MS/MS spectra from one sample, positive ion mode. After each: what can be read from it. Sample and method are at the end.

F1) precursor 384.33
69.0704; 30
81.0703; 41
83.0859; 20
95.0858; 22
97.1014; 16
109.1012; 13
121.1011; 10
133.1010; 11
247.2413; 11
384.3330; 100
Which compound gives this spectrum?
By mass alone: 133.1010 C10H13+, 109.1012 C8H13+, 97.1014 C7H13+, 95.0858 C7H11+. Retention 3592 s.

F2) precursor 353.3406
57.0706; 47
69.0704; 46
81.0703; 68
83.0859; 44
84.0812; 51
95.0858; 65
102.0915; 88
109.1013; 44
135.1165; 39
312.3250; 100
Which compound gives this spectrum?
By mass alone: 135.1165 C10H15+, 109.1013 C8H13+, 102.0915 C5H12NO+, 95.0858 C7H11+, 83.0859 C6H11+. Retention 3592 s.

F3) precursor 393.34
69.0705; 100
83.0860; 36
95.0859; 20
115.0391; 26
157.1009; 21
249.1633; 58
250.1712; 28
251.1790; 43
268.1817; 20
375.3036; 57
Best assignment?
By mass alone: 157.1009 C12H13+, 115.0391 C5H7O3+, 95.0859 C7H11+. Retention 3597 s.

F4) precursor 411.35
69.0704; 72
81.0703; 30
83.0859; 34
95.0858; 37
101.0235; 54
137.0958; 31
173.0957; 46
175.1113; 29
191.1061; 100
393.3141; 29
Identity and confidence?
By mass alone: 137.0958 C9H13O+, 101.0235 C4H5O3+, 95.0858 C7H11+. Retention 3594 s.

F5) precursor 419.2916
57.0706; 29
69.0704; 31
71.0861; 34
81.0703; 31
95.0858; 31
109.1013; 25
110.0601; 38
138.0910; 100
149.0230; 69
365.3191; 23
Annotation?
By mass alone: 138.0910 C8H12NO+, 110.0601 C6H8NO+, 109.1013 C8H13+, 95.0858 C7H11+. Retention 3592 s.

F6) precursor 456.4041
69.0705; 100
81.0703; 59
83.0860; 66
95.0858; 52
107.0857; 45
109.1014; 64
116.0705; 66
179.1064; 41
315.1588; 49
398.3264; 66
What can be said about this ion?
By mass alone: 116.0705 C5H10NO2+, 109.1014 C8H13+, 107.0857 C8H11+, 95.0858 C7H11+. Retention 3595 s.

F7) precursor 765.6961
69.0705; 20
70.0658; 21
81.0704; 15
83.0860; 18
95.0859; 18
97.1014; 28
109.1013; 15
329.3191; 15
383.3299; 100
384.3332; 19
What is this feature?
By mass alone: 109.1013 C8H13+, 97.1014 C7H13+, 95.0859 C7H11+. Retention 3597 s.

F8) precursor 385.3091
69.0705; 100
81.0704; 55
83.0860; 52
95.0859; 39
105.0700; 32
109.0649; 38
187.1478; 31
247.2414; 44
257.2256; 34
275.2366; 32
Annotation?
By mass alone: 109.0649 C7H9O+, 105.0700 C8H9+. Retention 3591 s.

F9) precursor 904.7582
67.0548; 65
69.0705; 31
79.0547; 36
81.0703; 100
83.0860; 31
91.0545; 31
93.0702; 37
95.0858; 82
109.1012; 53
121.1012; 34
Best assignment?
By mass alone: 109.1012 C8H13+, 95.0858 C7H11+, 93.0702 C7H9+, 91.0545 C7H7+. Often a marker: 91.0545 (benzyl or tropylium); isomers are possible. Retention 3601 s.

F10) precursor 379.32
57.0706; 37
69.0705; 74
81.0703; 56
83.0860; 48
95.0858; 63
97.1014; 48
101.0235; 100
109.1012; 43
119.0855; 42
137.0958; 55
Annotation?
By mass alone: 137.0958 C9H13O+, 119.0855 C9H11+, 109.1012 C8H13+, 101.0235 C4H5O3+, 97.1014 C7H13+, 95.0858 C7H11+. Retention 3594 s.

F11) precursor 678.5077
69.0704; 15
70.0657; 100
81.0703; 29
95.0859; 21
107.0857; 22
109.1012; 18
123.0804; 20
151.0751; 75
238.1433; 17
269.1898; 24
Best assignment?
By mass alone: 151.0751 C9H11O2+, 123.0804 C8H11O+, 109.1012 C8H13+, 107.0857 C8H11+. Retention 3600 s.

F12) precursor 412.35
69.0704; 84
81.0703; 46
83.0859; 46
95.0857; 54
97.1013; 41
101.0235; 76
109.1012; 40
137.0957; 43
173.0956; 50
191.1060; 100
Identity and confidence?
By mass alone: 137.0957 C9H13O+, 109.1012 C8H13+, 101.0235 C4H5O3+, 97.1013 C7H13+, 95.0857 C7H11+. Retention 3596 s.

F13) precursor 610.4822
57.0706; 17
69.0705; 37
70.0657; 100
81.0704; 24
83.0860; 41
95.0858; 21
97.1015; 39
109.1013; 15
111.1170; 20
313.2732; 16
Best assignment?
By mass alone: 111.1170 C8H15+, 109.1013 C8H13+, 97.1015 C7H13+, 95.0858 C7H11+. Retention 3600 s.

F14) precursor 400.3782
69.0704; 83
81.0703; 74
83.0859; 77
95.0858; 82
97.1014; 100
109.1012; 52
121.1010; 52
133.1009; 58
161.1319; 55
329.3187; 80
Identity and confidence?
By mass alone: 161.1319 C12H17+, 133.1009 C10H13+, 109.1012 C8H13+, 97.1014 C7H13+, 95.0858 C7H11+. Retention 3600 s.

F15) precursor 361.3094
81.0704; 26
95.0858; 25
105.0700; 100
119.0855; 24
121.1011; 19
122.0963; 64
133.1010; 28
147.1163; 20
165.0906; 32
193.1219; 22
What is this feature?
By mass alone: 147.1163 C11H15+, 133.1010 C10H13+, 122.0963 C8H12N+, 119.0855 C9H11+, 105.0700 C8H9+, 95.0858 C7H11+. Retention 3597 s.

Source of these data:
Species: Aspergillus wentii
Acquired on: Q Exactive
Title: FAC-MS A terreus
